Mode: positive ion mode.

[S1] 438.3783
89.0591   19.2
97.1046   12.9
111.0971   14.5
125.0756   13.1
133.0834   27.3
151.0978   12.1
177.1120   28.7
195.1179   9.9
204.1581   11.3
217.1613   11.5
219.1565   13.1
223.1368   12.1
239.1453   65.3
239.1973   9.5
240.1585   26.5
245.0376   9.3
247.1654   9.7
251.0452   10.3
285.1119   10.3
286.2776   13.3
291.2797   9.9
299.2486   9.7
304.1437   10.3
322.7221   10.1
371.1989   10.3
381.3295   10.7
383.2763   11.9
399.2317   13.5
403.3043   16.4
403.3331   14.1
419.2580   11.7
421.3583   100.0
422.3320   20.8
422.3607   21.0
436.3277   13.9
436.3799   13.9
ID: Tentative composition C23H52NO6+. A better scan would help confirm this. Retention 6.9 min.

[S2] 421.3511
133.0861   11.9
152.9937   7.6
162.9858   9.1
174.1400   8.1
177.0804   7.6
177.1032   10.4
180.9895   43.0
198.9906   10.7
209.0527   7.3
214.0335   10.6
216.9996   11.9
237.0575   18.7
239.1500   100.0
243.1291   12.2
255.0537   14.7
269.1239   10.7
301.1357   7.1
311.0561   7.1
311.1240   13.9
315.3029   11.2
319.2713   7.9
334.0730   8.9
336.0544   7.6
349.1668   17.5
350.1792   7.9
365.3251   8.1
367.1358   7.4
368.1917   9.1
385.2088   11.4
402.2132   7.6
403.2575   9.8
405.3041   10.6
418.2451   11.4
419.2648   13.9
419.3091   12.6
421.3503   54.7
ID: Tentative composition C23H49O6+. A better scan would help confirm this. Much of the strong signal is not assigned to this ion. Retention 6.9 min.

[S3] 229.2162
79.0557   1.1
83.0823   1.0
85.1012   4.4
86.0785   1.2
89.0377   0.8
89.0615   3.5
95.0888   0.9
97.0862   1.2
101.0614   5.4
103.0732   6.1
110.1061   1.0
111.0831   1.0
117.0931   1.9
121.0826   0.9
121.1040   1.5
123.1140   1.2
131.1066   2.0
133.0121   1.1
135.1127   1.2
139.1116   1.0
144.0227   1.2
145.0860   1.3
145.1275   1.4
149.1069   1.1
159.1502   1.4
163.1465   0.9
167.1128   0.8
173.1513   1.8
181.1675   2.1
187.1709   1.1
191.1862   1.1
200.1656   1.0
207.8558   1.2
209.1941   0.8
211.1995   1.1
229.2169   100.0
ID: Composition C14H29O2+; not identified further. Retention 6.9 min.

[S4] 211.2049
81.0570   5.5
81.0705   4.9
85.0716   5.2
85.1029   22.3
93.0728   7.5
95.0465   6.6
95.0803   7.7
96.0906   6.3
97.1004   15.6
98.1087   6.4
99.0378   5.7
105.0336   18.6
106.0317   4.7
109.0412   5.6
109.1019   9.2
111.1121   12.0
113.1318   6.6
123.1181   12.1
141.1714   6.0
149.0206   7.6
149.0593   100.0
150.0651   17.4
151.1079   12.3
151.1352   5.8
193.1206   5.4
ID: Composition C14H27O+; not identified further. A better scan would help confirm this. Much of the strong signal is not assigned to this ion. Retention 7.0 min.

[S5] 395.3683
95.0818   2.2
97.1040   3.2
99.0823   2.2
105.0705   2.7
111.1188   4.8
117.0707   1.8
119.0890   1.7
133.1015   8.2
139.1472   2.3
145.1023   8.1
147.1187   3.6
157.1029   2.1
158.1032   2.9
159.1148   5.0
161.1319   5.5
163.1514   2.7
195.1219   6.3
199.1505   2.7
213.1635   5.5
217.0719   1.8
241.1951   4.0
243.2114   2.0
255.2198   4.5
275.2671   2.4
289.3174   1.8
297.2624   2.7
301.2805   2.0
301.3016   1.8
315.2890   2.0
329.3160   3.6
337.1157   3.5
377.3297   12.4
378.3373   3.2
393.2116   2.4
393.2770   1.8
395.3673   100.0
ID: Tentative composition C29H47+. A better scan would help confirm this. Retention 7.0 min.

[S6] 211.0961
105.0339   56.7 = C7H5O+
111.1131   16.0
123.1137   9.0
149.0593   100.0 = C9H9O2+ loss of C2H6O2
150.0712   8.8
211.0989   4.2 = C11H15O4+ (precursor)
ID: C11H15O4+; most likely C11H14O4 as [M+H]+. No structure assigned. Likely class: Benzene and substituted derivatives. Retention 7.0 min.
Chance of each structure for C11H14O4 [M+H]+: 2-(2-Hydroxyethoxy)ethyl benzoate, O=C(OCCOCCO)c1ccccc1, p=48% | 2-(methoxymethoxy)ethyl benzoate, COCOCCOC(=O)c1ccccc1, p=7% | not listed, p=45%

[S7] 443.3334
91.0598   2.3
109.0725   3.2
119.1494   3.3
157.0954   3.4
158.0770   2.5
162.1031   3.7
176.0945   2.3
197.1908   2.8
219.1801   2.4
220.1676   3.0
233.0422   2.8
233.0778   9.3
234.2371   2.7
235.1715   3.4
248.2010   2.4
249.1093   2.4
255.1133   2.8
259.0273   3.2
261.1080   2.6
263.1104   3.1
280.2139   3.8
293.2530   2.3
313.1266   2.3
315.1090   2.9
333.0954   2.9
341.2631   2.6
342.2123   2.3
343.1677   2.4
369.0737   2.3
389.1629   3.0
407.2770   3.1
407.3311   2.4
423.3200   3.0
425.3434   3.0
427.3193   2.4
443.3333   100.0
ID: Tentative composition C23H48NaO6+. Another ion of the same compound would help confirm this. Retention 7.0 min.

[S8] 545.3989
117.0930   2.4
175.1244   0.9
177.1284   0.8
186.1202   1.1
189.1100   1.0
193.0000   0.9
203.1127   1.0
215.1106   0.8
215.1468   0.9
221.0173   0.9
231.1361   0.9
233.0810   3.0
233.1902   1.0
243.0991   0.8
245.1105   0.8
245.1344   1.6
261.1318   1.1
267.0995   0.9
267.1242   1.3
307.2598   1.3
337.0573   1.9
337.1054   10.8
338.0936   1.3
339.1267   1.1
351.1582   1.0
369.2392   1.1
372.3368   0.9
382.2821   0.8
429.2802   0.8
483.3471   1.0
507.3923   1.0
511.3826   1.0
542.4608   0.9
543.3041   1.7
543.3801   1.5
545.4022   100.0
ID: Tentative composition C28H58NaO8+. Another ion of the same compound would help confirm this. Retention 7.0 min.

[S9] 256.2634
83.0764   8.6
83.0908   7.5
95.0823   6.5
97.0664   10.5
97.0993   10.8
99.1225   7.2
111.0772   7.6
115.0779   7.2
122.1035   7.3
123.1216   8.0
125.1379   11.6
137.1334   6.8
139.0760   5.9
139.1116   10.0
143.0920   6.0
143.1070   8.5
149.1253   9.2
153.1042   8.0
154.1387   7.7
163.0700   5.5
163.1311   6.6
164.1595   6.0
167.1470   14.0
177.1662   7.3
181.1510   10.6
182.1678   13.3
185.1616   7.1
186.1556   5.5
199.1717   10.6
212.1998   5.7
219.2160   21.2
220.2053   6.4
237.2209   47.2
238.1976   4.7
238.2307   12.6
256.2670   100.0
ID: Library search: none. Formula: undetermined. Retention 7.1 min.

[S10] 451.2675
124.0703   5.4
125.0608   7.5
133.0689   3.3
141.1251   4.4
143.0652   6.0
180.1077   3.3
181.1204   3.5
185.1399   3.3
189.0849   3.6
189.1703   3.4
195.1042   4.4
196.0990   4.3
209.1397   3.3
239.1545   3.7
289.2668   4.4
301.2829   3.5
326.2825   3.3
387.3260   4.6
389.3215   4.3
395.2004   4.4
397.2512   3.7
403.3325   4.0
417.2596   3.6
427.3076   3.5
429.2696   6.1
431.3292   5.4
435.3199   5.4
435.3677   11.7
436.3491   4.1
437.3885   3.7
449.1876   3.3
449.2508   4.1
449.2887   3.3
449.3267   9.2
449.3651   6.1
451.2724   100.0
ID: Tentative composition C23H40NaO7+. Another ion of the same compound would help confirm this. Retention 7.1 min.

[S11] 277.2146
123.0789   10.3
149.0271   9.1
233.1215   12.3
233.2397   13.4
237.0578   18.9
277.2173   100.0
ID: Tentative composition C18H29O2+. A better scan would help confirm this. Retention 7.1 min.

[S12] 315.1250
105.0321   12.7 = C7H5O+ benzoyl
125.1395   4.1
149.0601   100.0 = C9H9O2+
150.0613   11.3
157.1112   4.1
167.1124   3.4
255.2054   5.3
313.2621   13.3
ID: Likely Diethylene glycol dibenzoate, O=C(OCCOCCOC(=O)c1ccccc1)c1ccccc1 (C18H18O5, [M+H]+). Retention 7.2 min.
Chance of each structure for C18H18O5 [M+H]+: Diethylene glycol dibenzoate, O=C(OCCOCCOC(=O)c1ccccc1)c1ccccc1, p=86% | not listed, p=14%

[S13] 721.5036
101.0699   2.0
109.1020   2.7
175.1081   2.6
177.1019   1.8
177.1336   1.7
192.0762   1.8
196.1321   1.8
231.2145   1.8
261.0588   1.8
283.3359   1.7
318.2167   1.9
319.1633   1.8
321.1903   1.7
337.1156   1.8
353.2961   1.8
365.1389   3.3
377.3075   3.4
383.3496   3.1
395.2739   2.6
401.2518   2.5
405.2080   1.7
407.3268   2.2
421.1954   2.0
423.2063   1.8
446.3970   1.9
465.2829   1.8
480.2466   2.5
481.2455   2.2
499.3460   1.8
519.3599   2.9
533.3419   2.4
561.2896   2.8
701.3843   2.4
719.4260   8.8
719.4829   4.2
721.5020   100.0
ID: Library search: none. Formula: undetermined. Low-mass fragments fit 109.1020 C8H13+, 101.0699 C4H9N2O+. Retention 7.2 min.

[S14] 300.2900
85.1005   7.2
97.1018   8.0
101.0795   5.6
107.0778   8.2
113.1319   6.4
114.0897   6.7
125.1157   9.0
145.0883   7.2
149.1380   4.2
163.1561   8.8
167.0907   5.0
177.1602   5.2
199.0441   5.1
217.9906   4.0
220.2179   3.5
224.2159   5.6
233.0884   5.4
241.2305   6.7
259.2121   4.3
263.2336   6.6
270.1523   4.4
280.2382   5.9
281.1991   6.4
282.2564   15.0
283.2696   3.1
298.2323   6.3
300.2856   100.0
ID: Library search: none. Formula: undetermined. Low-mass fragments fit 113.1319 C8H17+, 97.1018 C7H13+, 85.1005 C6H13+. Retention 7.2 min.

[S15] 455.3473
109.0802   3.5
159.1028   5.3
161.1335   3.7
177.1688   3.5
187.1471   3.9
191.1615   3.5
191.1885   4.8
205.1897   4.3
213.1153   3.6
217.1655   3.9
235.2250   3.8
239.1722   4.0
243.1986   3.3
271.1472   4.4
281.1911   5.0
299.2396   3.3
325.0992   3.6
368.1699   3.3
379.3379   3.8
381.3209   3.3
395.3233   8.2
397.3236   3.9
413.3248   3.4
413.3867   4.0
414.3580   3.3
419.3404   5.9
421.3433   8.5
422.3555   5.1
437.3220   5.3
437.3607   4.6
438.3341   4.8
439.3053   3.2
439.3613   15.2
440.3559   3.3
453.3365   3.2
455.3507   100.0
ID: Tentative composition C30H47O3+. A better scan would help confirm this. Retention 7.3 min.

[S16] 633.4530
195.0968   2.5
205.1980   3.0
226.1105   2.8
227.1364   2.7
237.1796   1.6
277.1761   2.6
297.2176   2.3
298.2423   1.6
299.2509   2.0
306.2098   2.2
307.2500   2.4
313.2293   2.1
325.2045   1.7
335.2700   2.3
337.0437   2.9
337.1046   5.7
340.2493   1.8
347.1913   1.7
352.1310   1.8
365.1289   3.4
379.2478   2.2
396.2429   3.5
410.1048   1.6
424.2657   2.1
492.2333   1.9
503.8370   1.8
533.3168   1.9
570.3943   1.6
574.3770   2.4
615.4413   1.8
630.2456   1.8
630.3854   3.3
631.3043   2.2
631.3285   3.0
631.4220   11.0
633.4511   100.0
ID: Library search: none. Formula: undetermined. Precursor loses H2O to 615.4413, C3H9N to 574.3770. Retention 7.3 min.

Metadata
Organism or sample type: Homo sapiens
Acquired on: maXis
Preparation in this study: Swabs extracted with 80% methanol containing sulfamethazine, sonicated, incubated, lyophilised; reverse-phase C18 LC-MS/MS on a maXis II QTOF, positive electrospray.
Clinical group: deceased
Treatment: decomposition of donor body outdoors
Extract: 80% methanol
Material: skin swab
Method: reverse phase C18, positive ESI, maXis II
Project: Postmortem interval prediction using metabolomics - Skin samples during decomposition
